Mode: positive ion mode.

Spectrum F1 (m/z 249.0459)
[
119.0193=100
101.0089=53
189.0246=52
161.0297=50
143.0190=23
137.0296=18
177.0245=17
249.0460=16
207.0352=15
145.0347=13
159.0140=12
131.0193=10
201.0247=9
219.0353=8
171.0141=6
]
Losses from the precursor: C2H2O to 207.0352, C2H4O2 to 189.0246. Energy setting: 27.5.

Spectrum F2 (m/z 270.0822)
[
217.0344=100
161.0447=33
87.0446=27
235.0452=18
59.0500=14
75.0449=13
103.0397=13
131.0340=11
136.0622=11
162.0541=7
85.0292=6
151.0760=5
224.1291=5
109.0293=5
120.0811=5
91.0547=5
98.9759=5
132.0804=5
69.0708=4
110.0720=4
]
Likely formula C8H12O9 ([M+NH4]+, ion C8H16NO9+). Energy setting: 27.5.
Peak formulas, by exact mass: m/z 59.0500 C3H7O+ | m/z 69.0708 C5H9+ | m/z 75.0449 C3H7O2+ | m/z 85.0292 C4H5O2+ | m/z 87.0446 C4H7O2+ | m/z 91.0547 C7H7+ | m/z 103.0397 C4H7O3+ | m/z 109.0293 C6H5O2+ | m/z 131.0340 C5H7O4+ | m/z 161.0447 C6H9O5+ | m/z 217.0344 C8H9O7+ | m/z 235.0452 C8H11O8+

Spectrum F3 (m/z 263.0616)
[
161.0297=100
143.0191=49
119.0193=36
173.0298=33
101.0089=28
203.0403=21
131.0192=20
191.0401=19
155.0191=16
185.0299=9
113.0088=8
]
Losses from the precursor: C2H4O2 to 203.0403, C5H8O4 to 131.0192, C6H10O5 to 101.0089. Energy setting: 27.5.

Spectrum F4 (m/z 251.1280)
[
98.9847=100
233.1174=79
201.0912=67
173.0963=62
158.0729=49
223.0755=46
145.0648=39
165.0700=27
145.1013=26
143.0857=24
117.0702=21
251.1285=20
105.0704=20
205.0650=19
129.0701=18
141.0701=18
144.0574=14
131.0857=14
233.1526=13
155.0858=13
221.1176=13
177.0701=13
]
Composition C14H19O4+; not identified further. Energy setting: 27.5.
Peak formulas, by exact mass: m/z 105.0704 C8H9+ | m/z 117.0702 C9H9+ | m/z 129.0701 C10H9+ | m/z 131.0857 C10H11+ | m/z 141.0701 C11H9+ | m/z 143.0857 C11H11+ | m/z 144.0574 C10H8O+• | m/z 145.0648 C10H9O+ | m/z 145.1013 C11H13+ | m/z 155.0858 C12H11+ | m/z 158.0729 C11H10O+• | m/z 165.0700 C13H9+ | m/z 173.0963 C12H13O+ | m/z 201.0912 C13H13O2+ | m/z 221.1176 C13H17O3+ | m/z 233.1174 C14H17O3+ | m/z 251.1285 precursor

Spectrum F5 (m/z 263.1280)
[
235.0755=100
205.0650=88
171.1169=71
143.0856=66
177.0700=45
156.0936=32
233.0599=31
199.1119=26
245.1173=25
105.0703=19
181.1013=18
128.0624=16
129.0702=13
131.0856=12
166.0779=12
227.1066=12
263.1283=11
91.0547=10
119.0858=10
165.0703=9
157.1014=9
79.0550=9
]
Composition C15H19O4+; not identified further. Energy setting: 27.5.
Peak formulas, by exact mass: m/z 79.0550 C6H7+ | m/z 91.0547 C7H7+ | m/z 105.0703 C8H9+ | m/z 119.0858 C9H11+ | m/z 128.0624 C10H8+• | m/z 129.0702 C10H9+ | m/z 131.0856 C10H11+ | m/z 143.0856 C11H11+ | m/z 156.0936 C12H12+• | m/z 157.1014 C12H13+ | m/z 165.0703 C13H9+ | m/z 166.0779 C13H10+• | m/z 171.1169 C13H15+ | m/z 177.0700 C14H9+ | m/z 181.1013 C14H13+ | m/z 199.1119 C14H15O+ | m/z 227.1066 C15H15O2+ | m/z 245.1173 C15H17O3+ | m/z 263.1283 precursor

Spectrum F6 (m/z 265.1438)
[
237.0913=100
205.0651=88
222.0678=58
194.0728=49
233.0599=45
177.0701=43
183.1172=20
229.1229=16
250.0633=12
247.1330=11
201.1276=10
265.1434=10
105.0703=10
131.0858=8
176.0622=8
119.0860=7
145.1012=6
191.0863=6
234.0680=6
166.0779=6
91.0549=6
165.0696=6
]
Likely formula C15H20O4 ([M+H]+, ion C15H21O4+). Energy setting: 27.5.

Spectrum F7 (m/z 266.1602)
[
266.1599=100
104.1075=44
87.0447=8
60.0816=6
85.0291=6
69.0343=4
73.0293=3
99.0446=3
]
[M]+ of C11H24NO6; a weak lead is C[N+](C)(C)CCOC1OC(CO)C(O)C(O)C1O or something close to it. Likely class: Organooxygen compounds. Energy setting: 27.5.
Peak formulas, by exact mass: m/z 60.0816 C3H10N+ | m/z 69.0343 C4H5O+ | m/z 73.0293 C3H5O2+ | m/z 85.0291 C4H5O2+ | m/z 87.0447 C4H7O2+ | m/z 99.0446 C5H7O2+ | m/z 104.1075 C5H14NO+ | m/z 266.1599 precursor
Chance of each structure for C11H24NO6 [M]+: C[N+](C)(C)CCOC1OC(CO)C(O)C(O)C1O 0.51 | C[N+](C)(C)CCOCC1OC(O)C(O)C(O)C1O 0.07 | other 0.42

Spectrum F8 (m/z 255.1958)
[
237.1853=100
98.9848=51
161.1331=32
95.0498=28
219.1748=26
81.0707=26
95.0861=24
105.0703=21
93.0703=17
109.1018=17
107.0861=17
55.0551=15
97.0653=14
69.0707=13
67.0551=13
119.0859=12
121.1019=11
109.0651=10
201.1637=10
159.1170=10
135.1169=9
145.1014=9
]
Likely formula C15H26O3 ([M+H]+, ion C15H27O3+). Energy setting: 27.5.
Peak formulas, by exact mass: m/z 55.0551 C4H7+ | m/z 67.0551 C5H7+ | m/z 69.0707 C5H9+ | m/z 81.0707 C6H9+ | m/z 93.0703 C7H9+ | m/z 95.0498 C6H7O+ | m/z 95.0861 C7H11+ | m/z 97.0653 C6H9O+ | m/z 105.0703 C8H9+ | m/z 107.0861 C8H11+ | m/z 109.0651 C7H9O+ | m/z 109.1018 C8H13+ | m/z 119.0859 C9H11+ | m/z 121.1019 C9H13+ | m/z 135.1169 C10H15+ | m/z 159.1170 C12H15+ | m/z 161.1331 C12H17+ | m/z 201.1637 C15H21+ | m/z 219.1748 C15H23O+ | m/z 237.1853 C15H25O2+

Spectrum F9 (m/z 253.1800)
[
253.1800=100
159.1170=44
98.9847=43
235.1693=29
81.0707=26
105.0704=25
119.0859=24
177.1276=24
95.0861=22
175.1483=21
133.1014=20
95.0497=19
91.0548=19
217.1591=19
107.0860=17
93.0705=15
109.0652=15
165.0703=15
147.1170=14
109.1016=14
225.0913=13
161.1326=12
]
Likely formula C15H24O3 ([M+H]+, ion C15H25O3+). Energy setting: 27.5.
Peak formulas, by exact mass: m/z 81.0707 C6H9+ | m/z 91.0548 C7H7+ | m/z 93.0705 C7H9+ | m/z 95.0497 C6H7O+ | m/z 95.0861 C7H11+ | m/z 105.0704 C8H9+ | m/z 107.0860 C8H11+ | m/z 109.0652 C7H9O+ | m/z 109.1016 C8H13+ | m/z 119.0859 C9H11+ | m/z 133.1014 C10H13+ | m/z 147.1170 C11H15+ | m/z 159.1170 C12H15+ | m/z 161.1326 C12H17+ | m/z 175.1483 C13H19+ | m/z 177.1276 C12H17O+ | m/z 217.1591 C15H21O+ | m/z 235.1693 C15H23O2+ | m/z 253.1800 precursor

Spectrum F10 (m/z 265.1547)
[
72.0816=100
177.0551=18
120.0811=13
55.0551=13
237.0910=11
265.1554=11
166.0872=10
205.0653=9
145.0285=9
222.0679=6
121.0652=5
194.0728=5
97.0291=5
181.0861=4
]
Likely Valylphenylalanine, CC(C)C(N)C(=O)NC(Cc1ccccc1)C(=O)O or a close isomer (C14H20N2O3, [M+H]+). Likely class: Carboxylic acids and derivatives. Energy setting: 27.5.
Peak formulas, by exact mass: m/z 55.0551 C4H7+ | m/z 72.0816 C4H10N+ | m/z 97.0291 C5H5O2+ | m/z 120.0811 C8H10N+ | m/z 121.0652 C8H9O+ | m/z 145.0285 C9H5O2+ | m/z 166.0872 C9H12NO2+ | m/z 177.0551 C10H9O3+ | m/z 181.0861 C10H13O3+ | m/z 265.1554 precursor
Chance of each structure for C14H20N2O3 [M+H]+: Valylphenylalanine, CC(C)C(N)C(=O)NC(Cc1ccccc1)C(=O)O 0.76 | other 0.24

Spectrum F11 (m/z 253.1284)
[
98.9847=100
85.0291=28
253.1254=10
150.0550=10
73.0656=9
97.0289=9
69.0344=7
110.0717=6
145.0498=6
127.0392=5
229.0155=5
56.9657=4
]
Likely formula C10H20O7 ([M+H]+, ion C10H21O7+). Much of the strong signal is not assigned to this ion. Energy setting: 27.5.

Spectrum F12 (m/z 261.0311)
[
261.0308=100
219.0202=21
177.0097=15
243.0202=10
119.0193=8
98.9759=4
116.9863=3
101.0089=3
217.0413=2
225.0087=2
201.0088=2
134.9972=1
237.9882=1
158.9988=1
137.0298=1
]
Losses from the precursor: H2O to 243.0202, C2H2O to 219.0202, CO2 to 217.0413. Energy setting: 27.5.

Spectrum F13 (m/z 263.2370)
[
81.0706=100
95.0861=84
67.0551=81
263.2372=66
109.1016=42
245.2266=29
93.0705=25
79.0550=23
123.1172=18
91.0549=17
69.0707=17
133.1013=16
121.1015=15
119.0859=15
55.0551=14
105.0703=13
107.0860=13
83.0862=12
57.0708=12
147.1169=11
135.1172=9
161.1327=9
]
Composition C18H31O+; not identified further. Likely class: Fatty Acyls. Energy setting: 27.5.
Peak formulas, by exact mass: m/z 55.0551 C4H7+ | m/z 57.0708 C4H9+ | m/z 67.0551 C5H7+ | m/z 69.0707 C5H9+ | m/z 79.0550 C6H7+ | m/z 81.0706 C6H9+ | m/z 83.0862 C6H11+ | m/z 91.0549 C7H7+ | m/z 93.0705 C7H9+ | m/z 95.0861 C7H11+ | m/z 105.0703 C8H9+ | m/z 107.0860 C8H11+ | m/z 109.1016 C8H13+ | m/z 119.0859 C9H11+ | m/z 121.1015 C9H13+ | m/z 123.1172 C9H15+ | m/z 133.1013 C10H13+ | m/z 135.1172 C10H15+ | m/z 147.1169 C11H15+ | m/z 161.1327 C12H17+ | m/z 245.2266 C18H29+ | m/z 263.2372 precursor

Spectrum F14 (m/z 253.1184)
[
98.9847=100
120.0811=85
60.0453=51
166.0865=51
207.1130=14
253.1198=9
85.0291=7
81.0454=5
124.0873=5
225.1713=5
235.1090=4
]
Composition C12H17N2O4+; not identified further. Likely class: Carboxylic acids and derivatives. Energy setting: 27.5.
Peak formulas, by exact mass: m/z 60.0453 C2H6NO+ | m/z 81.0454 C4H5N2+ | m/z 85.0291 C4H5O2+ | m/z 120.0811 C8H10N+ | m/z 166.0865 C9H12NO2+ | m/z 207.1130 C11H15N2O2+ | m/z 235.1090 C12H15N2O3+ | m/z 253.1198 precursor

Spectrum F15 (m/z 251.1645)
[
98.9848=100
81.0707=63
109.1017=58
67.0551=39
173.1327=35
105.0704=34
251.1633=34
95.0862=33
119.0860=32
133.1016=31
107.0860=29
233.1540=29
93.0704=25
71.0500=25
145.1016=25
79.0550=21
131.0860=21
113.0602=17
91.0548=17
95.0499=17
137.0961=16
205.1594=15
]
Composition C15H23O3+; not identified further. Energy setting: 27.5.
Peak formulas, by exact mass: m/z 67.0551 C5H7+ | m/z 71.0500 C4H7O+ | m/z 79.0550 C6H7+ | m/z 81.0707 C6H9+ | m/z 91.0548 C7H7+ | m/z 93.0704 C7H9+ | m/z 95.0499 C6H7O+ | m/z 95.0862 C7H11+ | m/z 105.0704 C8H9+ | m/z 107.0860 C8H11+ | m/z 109.1017 C8H13+ | m/z 113.0602 C6H9O2+ | m/z 119.0860 C9H11+ | m/z 131.0860 C10H11+ | m/z 133.1016 C10H13+ | m/z 137.0961 C9H13O+ | m/z 145.1016 C11H13+ | m/z 173.1327 C13H17+ | m/z 205.1594 C14H21O+ | m/z 233.1540 C15H21O2+ | m/z 251.1633 precursor

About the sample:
Source given for the study: Laurus nobilis
MS platform: Q Exactive
Data set: Reference metabolome of Laurus nobilis, several tissues, redundant spectra removed
